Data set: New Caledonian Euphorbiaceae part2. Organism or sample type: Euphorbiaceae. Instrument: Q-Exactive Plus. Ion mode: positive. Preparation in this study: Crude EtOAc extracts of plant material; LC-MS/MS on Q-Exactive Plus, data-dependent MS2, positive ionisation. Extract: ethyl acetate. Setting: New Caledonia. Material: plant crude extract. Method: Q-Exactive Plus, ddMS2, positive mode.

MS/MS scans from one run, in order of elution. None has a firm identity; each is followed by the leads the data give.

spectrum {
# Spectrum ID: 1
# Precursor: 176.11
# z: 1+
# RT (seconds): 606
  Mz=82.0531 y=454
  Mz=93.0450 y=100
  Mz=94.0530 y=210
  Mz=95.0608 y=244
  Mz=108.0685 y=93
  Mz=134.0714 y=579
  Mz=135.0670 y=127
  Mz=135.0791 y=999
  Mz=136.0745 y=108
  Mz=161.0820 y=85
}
Formula: undetermined. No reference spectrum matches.

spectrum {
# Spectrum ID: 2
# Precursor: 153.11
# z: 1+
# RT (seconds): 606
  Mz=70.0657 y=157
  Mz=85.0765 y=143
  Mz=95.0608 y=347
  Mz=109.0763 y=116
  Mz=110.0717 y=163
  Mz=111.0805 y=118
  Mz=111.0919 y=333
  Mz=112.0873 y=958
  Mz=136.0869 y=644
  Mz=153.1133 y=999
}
Small ions: 85.0765 C4H9N2+, 70.0657 C4H8N+. Possible markers: 70.0657 (proline immonium). Formula: undetermined. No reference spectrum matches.

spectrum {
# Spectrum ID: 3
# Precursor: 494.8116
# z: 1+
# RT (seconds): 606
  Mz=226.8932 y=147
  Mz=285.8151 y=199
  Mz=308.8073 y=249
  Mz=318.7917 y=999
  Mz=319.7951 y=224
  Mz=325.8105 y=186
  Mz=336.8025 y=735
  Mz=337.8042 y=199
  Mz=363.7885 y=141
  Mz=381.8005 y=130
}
Likely inorganic or metal-containing ion.

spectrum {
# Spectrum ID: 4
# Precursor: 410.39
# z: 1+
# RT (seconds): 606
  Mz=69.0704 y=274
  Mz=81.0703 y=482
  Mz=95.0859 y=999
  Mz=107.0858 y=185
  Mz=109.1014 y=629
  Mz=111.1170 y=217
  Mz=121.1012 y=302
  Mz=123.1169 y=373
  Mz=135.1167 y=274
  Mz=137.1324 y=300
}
Small ions: 137.1324 C10H17+, 123.1169 C9H15+, 111.1170 C8H15+, 109.1014 C8H13+, 107.0858 C8H11+, 95.0859 C7H11+, 81.0703 C6H9+, 69.0704 C5H9+. Formula: undetermined. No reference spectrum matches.

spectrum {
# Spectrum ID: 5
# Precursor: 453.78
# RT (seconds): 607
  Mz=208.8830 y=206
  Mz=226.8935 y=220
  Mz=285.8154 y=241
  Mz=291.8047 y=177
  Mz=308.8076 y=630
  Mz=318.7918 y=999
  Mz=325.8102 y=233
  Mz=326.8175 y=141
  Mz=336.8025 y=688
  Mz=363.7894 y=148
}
Likely inorganic or metal-containing ion.

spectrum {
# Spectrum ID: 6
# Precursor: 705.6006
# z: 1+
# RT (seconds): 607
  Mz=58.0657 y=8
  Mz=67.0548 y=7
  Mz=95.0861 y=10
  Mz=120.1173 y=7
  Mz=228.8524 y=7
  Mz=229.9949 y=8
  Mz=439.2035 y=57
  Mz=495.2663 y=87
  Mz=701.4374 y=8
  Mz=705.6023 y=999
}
Small ions: 95.0861 C7H11+, 67.0548 C5H7+, 58.0657 C3H8N+. Formula: undetermined. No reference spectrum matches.

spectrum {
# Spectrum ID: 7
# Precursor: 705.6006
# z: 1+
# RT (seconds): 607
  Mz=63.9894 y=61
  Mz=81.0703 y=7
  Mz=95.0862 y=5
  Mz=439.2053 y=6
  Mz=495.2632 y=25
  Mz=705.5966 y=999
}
Small ions: 95.0862 C7H11+, 81.0703 C6H9+. Formula: undetermined. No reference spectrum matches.

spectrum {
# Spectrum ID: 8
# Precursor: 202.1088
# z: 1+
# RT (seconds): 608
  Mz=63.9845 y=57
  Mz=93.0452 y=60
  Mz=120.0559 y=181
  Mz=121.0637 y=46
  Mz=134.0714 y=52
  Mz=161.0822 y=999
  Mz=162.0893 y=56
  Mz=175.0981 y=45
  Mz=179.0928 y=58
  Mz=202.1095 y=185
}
Small ions: 134.0714 C7H8N3+, 120.0559 C6H6N3+, 93.0452 C5H5N2+. Formula: undetermined. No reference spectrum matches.
